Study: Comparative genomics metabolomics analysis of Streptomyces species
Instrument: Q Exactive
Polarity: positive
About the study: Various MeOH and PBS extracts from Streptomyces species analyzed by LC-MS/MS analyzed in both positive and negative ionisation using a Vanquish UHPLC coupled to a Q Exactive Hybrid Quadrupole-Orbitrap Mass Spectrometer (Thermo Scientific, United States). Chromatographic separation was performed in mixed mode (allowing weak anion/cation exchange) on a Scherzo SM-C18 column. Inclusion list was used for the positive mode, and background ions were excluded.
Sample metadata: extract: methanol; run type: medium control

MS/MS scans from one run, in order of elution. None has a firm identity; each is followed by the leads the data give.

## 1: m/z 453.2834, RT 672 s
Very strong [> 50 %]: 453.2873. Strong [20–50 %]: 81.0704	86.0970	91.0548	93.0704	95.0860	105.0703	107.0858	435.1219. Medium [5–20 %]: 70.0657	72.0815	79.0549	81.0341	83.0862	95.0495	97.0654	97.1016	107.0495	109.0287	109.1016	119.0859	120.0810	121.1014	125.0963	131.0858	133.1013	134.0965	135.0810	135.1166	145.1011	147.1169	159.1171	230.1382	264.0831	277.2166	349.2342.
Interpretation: By mass alone: 159.1171 C12H15+, 147.1169 C11H15+, 145.1011 C11H13+, 135.0810 C9H11O+, 134.0965 C9H12N+, 133.1013 C10H13+, 131.0858 C10H11+, 125.0963 C8H13O+, 121.1014 C9H13+, 120.0810 C8H10N+, 119.0859 C9H11+, 109.1016 C8H13+, 109.0287 C6H5O2+, 107.0858 C8H11+, 107.0495 C7H7O+, 105.0703 C8H9+, 97.1016 C7H13+, 97.0654 C6H9O+, 95.0860 C7H11+, 95.0495 C6H7O+, 93.0704 C7H9+, 91.0548 C7H7+, 86.0970 C5H12N+, 81.0704 C6H9+, 81.0341 C5H5O+, 70.0657 C4H8N+. Commonly read as 120.0810 (phenylalanine immonium), 91.0548 (benzyl or tropylium), 86.0970 (leucine or isoleucine immonium), though other structures fit.

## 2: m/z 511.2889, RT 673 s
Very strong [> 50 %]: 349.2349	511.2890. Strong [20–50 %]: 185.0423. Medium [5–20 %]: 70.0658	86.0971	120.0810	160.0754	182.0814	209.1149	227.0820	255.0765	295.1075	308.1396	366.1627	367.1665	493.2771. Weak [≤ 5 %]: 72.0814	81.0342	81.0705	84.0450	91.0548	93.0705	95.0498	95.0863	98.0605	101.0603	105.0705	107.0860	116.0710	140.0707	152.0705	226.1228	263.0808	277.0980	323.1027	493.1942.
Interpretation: By mass alone: 152.0705 C8H10NO2+, 140.0707 C7H10NO2+, 120.0810 C8H10N+, 116.0710 C5H10NO2+, 107.0860 C8H11+, 105.0705 C8H9+, 101.0603 C5H9O2+, 98.0605 C5H8NO+, 95.0498 C6H7O+, 93.0705 C7H9+, 91.0548 C7H7+, 86.0971 C5H12N+, 84.0450 C4H6NO+. Commonly read as 120.0810 (phenylalanine immonium), 86.0971 (leucine or isoleucine immonium), though other structures fit.

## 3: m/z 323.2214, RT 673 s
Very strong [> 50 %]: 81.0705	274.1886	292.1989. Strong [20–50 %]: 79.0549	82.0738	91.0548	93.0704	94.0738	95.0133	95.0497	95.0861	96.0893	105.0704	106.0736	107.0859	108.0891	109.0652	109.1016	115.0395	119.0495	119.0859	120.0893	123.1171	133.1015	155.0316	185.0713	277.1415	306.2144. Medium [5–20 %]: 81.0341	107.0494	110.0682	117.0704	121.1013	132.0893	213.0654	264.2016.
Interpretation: C19H31O4+; most likely C19H30O4 as [M+H]+. No structure assigned. Confidence 0.80.
Peak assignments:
- 79.0549 C6H7+
- 81.0341 C5H5O+
- 81.0705 C6H9+
- 91.0548 C7H7+
- 93.0704 C7H9+
- 95.0133 C5H3O2+
- 95.0497 C6H7O+
- 95.0861 C7H11+
- 105.0704 C8H9+
- 107.0494 C7H7O+
- 107.0859 C8H11+
- 109.0652 C7H9O+
- 109.1016 C8H13+
- 115.0395 C5H7O3+
- 117.0704 C9H9+
- 119.0495 C8H7O+
- 119.0859 C9H11+
- 121.1013 C9H13+
- 123.1171 C9H15+
- 133.1015 C10H13+

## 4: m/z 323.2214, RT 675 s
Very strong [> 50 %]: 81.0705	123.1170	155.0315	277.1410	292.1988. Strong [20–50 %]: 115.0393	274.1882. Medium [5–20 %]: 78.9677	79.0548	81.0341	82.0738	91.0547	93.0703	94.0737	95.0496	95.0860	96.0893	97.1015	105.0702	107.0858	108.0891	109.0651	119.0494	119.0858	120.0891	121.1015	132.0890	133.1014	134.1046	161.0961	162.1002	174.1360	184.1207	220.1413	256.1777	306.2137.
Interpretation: The ion is C19H31O4+. This scan alone may not settle the call. Much of the strong signal is not assigned to this ion.

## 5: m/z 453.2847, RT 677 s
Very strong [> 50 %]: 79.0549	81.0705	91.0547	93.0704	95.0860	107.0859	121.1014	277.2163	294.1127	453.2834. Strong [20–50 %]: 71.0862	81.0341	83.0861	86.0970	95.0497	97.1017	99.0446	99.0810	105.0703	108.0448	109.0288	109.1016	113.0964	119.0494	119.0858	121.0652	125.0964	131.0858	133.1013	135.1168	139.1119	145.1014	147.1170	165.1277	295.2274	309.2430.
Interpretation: By mass alone: 165.1277 C11H17O+, 147.1170 C11H15+, 145.1014 C11H13+, 139.1119 C9H15O+, 135.1168 C10H15+, 133.1013 C10H13+, 131.0858 C10H11+, 125.0964 C8H13O+, 121.1014 C9H13+, 121.0652 C8H9O+, 119.0858 C9H11+, 113.0964 C7H13O+, 109.1016 C8H13+, 109.0288 C6H5O2+, 108.0448 C6H6NO+, 107.0859 C8H11+, 105.0703 C8H9+, 99.0810 C6H11O+, 99.0446 C5H7O2+, 97.1017 C7H13+, 95.0860 C7H11+, 95.0497 C6H7O+, 93.0704 C7H9+, 91.0547 C7H7+, 86.0970 C5H12N+, 83.0861 C6H11+, 81.0705 C6H9+. Commonly read as 91.0547 (benzyl or tropylium), 86.0970 (leucine or isoleucine immonium), though other structures fit.

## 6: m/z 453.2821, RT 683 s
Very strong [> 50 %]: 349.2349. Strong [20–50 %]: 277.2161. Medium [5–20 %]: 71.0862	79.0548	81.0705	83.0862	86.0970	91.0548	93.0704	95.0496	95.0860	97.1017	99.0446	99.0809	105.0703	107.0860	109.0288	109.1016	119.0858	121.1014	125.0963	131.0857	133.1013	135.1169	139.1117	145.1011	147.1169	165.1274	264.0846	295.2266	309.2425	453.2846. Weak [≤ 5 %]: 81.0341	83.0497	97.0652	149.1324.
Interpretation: By mass alone: 165.1274 C11H17O+, 147.1169 C11H15+, 145.1011 C11H13+, 139.1117 C9H15O+, 135.1169 C10H15+, 133.1013 C10H13+, 131.0857 C10H11+, 125.0963 C8H13O+, 121.1014 C9H13+, 119.0858 C9H11+, 109.1016 C8H13+, 109.0288 C6H5O2+, 107.0860 C8H11+, 105.0703 C8H9+, 99.0809 C6H11O+, 99.0446 C5H7O2+, 97.1017 C7H13+, 95.0860 C7H11+, 95.0496 C6H7O+, 93.0704 C7H9+, 91.0548 C7H7+, 86.0970 C5H12N+, 83.0862 C6H11+, 81.0705 C6H9+, 79.0548 C6H7+. Tentative formulas, best first: C23H42NaO7+ 0.23.

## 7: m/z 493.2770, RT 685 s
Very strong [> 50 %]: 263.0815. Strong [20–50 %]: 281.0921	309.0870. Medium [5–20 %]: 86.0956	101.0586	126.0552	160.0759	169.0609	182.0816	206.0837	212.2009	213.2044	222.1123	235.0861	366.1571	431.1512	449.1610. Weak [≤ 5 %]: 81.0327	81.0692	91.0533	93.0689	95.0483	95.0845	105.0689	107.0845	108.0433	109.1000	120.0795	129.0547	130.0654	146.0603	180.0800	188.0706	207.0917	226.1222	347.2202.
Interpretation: By mass alone: 169.0609 C7H9N2O3+, 126.0552 C6H8NO2+.

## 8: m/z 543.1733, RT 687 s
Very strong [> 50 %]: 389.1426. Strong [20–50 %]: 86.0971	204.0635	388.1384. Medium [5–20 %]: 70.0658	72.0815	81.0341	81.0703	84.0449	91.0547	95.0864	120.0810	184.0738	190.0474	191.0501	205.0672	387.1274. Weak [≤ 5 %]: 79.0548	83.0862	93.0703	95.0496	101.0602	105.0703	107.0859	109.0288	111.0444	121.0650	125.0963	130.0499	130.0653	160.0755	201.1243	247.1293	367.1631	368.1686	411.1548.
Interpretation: By mass alone: 120.0810 C8H10N+, 91.0547 C7H7+, 86.0971 C5H12N+, 84.0449 C4H6NO+, 81.0703 C6H9+, 81.0341 C5H5O+. Tentative formulas, best first: C28H28N2NaO8+ 0.18.

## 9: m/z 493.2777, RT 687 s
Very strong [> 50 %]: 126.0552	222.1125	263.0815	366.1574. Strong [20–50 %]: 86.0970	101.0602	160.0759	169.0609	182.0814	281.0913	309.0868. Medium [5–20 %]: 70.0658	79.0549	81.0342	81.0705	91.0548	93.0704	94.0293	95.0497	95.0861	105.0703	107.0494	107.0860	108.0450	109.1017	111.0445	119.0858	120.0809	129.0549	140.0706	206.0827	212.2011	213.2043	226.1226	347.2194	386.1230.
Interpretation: Mass differences fit C6H10O4 to 347.2194. By mass alone: 169.0609 C7H9N2O3+, 140.0706 C7H10NO2+, 129.0549 C6H9O3+, 126.0552 C6H8NO2+, 120.0809 C8H10N+, 119.0858 C9H11+, 111.0445 C6H7O2+, 109.1017 C8H13+, 108.0450 C6H6NO+, 107.0860 C8H11+, 107.0494 C7H7O+, 105.0703 C8H9+, 101.0602 C5H9O2+, 95.0861 C7H11+, 95.0497 C6H7O+, 94.0293 C5H4NO+, 93.0704 C7H9+, 91.0548 C7H7+, 86.0970 C5H12N+. Commonly read as 86.0970 (leucine or isoleucine immonium), though other structures fit.

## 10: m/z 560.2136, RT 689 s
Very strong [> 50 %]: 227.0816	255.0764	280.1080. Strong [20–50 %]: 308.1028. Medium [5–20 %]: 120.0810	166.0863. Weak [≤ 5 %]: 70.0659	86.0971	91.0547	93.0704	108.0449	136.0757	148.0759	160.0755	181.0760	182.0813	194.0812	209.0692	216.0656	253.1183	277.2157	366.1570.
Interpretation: By mass alone: 120.0810 C8H10N+.

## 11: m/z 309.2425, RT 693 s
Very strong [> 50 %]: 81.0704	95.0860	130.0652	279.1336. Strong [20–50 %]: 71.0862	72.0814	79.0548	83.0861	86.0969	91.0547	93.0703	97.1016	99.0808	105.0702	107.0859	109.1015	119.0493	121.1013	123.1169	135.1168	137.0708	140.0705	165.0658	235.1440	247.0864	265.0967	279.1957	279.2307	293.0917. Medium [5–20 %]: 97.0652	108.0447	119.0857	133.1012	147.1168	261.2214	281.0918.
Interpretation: By mass alone: 147.1168 C11H15+, 135.1168 C10H15+, 133.1012 C10H13+, 123.1169 C9H15+, 121.1013 C9H13+, 119.0857 C9H11+, 109.1015 C8H13+, 108.0447 C6H6NO+, 107.0859 C8H11+, 105.0702 C8H9+, 99.0808 C6H11O+, 97.1016 C7H13+, 97.0652 C6H9O+, 95.0860 C7H11+, 93.0703 C7H9+, 91.0547 C7H7+, 86.0969 C5H12N+, 83.0861 C6H11+, 81.0704 C6H9+, 79.0548 C6H7+, 71.0862 C5H11+. Commonly read as 91.0547 (benzyl or tropylium), 86.0969 (leucine or isoleucine immonium), though other structures fit.

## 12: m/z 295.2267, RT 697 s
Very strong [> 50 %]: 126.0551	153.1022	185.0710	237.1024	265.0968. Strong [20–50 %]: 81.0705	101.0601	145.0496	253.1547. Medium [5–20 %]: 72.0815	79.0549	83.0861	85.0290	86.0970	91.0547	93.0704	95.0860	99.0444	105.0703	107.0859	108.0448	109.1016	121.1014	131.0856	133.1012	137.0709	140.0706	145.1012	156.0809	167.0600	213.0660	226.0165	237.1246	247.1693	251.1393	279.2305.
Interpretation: Ion formula probably C18H31O3+. Much of the strong signal is not assigned to this ion.

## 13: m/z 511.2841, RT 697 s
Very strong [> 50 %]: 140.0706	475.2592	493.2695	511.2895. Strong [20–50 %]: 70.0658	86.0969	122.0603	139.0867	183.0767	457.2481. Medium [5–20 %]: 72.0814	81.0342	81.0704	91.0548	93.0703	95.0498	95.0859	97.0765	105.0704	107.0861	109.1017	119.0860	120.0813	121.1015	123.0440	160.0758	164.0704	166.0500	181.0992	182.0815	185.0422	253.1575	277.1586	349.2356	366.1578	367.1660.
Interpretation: By mass alone: 140.0706 C7H10NO2+, 139.0867 C7H11N2O+, 123.0440 C7H7O2+, 122.0603 C7H8NO+, 121.1015 C9H13+, 120.0813 C8H10N+, 119.0860 C9H11+, 109.1017 C8H13+, 107.0861 C8H11+, 105.0704 C8H9+, 97.0765 C5H9N2+, 95.0859 C7H11+, 95.0498 C6H7O+, 93.0703 C7H9+, 91.0548 C7H7+, 86.0969 C5H12N+, 81.0704 C6H9+. Commonly read as 120.0813 (phenylalanine immonium), 91.0548 (benzyl or tropylium), 86.0969 (leucine or isoleucine immonium), though other structures fit.

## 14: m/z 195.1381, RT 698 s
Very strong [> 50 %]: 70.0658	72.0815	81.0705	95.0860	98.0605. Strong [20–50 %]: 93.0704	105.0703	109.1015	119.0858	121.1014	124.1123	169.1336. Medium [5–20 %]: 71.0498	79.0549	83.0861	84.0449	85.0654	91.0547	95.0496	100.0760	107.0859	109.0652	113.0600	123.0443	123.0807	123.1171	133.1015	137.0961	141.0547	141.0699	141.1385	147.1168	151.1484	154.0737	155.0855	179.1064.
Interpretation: Mass differences fit CO2 to 151.1484. By mass alone: 151.1484 C11H19+, 147.1168 C11H15+, 141.1385 C8H17N2+, 137.0961 C9H13O+, 133.1015 C10H13+, 124.1123 C8H14N+, 123.1171 C9H15+, 123.0807 C8H11O+, 123.0443 C7H7O2+, 121.1014 C9H13+, 119.0858 C9H11+, 113.0600 C6H9O2+, 109.1015 C8H13+, 109.0652 C7H9O+, 107.0859 C8H11+, 105.0703 C8H9+, 95.0860 C7H11+, 95.0496 C6H7O+, 93.0704 C7H9+, 91.0547 C7H7+, 85.0654 C5H9O+, 83.0861 C6H11+, 81.0705 C6H9+. Commonly read as 91.0547 (benzyl or tropylium), though other structures fit.

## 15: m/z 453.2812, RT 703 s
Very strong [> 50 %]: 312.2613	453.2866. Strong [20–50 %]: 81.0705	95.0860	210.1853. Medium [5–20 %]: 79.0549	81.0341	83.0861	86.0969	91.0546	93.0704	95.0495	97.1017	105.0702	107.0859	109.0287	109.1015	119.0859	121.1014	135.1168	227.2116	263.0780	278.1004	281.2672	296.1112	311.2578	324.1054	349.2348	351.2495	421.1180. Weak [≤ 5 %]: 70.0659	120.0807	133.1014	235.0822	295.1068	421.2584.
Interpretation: By mass alone: 135.1168 C10H15+, 121.1014 C9H13+, 120.0807 C8H10N+, 119.0859 C9H11+, 109.1015 C8H13+, 109.0287 C6H5O2+, 107.0859 C8H11+, 105.0702 C8H9+, 97.1017 C7H13+, 95.0860 C7H11+, 95.0495 C6H7O+, 93.0704 C7H9+, 91.0546 C7H7+, 86.0969 C5H12N+, 83.0861 C6H11+, 81.0705 C6H9+, 81.0341 C5H5O+, 79.0549 C6H7+.

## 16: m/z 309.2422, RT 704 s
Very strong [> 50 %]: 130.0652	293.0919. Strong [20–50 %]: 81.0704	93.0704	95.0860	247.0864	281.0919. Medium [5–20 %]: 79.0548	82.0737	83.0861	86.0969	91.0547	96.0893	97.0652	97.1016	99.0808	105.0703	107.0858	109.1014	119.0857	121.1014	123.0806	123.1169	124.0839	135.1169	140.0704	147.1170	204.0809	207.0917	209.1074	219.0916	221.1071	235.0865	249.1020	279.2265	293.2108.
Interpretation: The ion is C19H33O3+. Much of the strong signal is not assigned to this ion.
